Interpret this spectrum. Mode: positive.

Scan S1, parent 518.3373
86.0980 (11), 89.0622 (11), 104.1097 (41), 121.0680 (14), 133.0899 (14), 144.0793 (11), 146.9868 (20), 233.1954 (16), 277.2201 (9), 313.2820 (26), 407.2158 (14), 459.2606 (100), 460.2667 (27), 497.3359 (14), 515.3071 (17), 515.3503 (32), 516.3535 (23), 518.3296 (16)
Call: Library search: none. Formula: undetermined. Mass differences fit C3H9N to 459.2606. Low-mass fragments fit 144.0793 C10H10N+. tR 390 s.

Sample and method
Organism or sample type: Homo sapiens
Mass spectrometer: maXis
Preparation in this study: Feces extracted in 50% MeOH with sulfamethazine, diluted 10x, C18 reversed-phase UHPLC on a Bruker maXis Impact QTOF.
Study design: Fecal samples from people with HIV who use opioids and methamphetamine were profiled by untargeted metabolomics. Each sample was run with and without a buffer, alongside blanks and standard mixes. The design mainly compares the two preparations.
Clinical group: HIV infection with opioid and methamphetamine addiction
Extract: 50% methanol
Treatment: no buffer
Material: feces
Method: C18 RP-UHPLC, Bruker maXis Impact
Dataset: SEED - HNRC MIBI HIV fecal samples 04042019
Tags: CMI, SEED, HIV, fecal, Human
